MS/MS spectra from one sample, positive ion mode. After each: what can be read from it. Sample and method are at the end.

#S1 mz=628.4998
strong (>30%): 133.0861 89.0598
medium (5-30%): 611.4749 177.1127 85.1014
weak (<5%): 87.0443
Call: Main product ions: 611.4749 C32H67O10+, 177.1127 C8H17O4+, 133.0861 C6H13O3+, 89.0598 C4H9O2+, 87.0443 C4H7O2+, 85.1014 C6H13+. [M+NH4]+ of C32H66O10; a weak lead is CCCCCCCCCCCCCCOCCOCCOCCOCCOCCOCCOCCOCCOCCO or something close to it. Likely class: Organooxygen compounds. Confidence 0.69. Elutes at 5.7 min.
Chance of each structure for C32H66O10 [M+NH4]+: CCCCCCCCCCCCCCOCCOCCOCCOCCOCCOCCOCCOCCOCCO, p=0.69; other, p=0.31

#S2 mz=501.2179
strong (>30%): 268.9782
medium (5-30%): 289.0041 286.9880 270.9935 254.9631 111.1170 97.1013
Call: No annotation. Elutes at 5.8 min.

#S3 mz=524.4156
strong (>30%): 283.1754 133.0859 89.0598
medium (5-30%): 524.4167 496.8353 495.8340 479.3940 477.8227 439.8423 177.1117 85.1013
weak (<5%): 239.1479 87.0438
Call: Main product ions: 479.3940 C26H55O7+, 283.1754 C12H27O7+, 239.1479 C10H23O6+, 85.1013 C6H13+. Likely formula C27H54O8 ([M+NH4]+, ion C27H58NO8+). Confidence 0.73. Elutes at 5.8 min.

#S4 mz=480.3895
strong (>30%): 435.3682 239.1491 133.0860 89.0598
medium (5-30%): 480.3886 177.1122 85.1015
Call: Peaks explained: 435.3682 C24H51O6+, 239.1491 C10H23O6+, 85.1015 C6H13+. Ion formula probably C25H54NO7+. Confidence 0.66. Elutes at 5.8 min.

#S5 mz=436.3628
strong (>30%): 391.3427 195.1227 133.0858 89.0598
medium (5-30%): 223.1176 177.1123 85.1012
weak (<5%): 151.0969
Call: Fragments: 391.3427 C22H47O5+, 223.1176 C9H19O6+, 195.1227 C8H19O5+, 85.1012 C6H13+. Likely formula C23H46O6 ([M+NH4]+, ion C23H50NO6+). Likely class: Carboxylic acids and derivatives. Confidence 0.81. Elutes at 5.8 min.
Chance of each structure for C23H46O6 [M+NH4]+: CCCCCCCCCCCCCCOCCOCCOCCOCCOC=O (in silico), p=0.14; other, p=0.86

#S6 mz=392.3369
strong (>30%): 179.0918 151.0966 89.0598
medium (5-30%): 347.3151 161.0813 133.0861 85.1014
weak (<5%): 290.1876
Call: Fragments: 347.3151 C20H43O4+, 179.0918 C7H15O5+, 151.0966 C6H15O4+. Ion formula probably C21H46NO5+. Confidence 0.67. Elutes at 5.9 min.
Chance of each structure for C21H42O5 [M+NH4]+: CCCCCCCCCCCCCCOCCOCCOCCOC=O (in silico), p=0.16; other, p=0.84

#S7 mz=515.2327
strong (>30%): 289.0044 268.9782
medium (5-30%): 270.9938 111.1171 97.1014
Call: No annotation. Elutes at 5.9 min.

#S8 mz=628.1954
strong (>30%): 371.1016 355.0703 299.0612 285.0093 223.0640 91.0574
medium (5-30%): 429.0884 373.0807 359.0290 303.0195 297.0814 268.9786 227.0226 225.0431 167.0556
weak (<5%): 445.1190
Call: Likely siloxane background ion. Confidence 0.95. Elutes at 5.9 min.

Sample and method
Mass spectrometer: Q-Exactive
Study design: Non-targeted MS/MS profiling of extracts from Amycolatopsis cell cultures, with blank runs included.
Method: Q-Exactive LC-MS/MS
Run type: blank
Study: Amycolatopsis Extracts
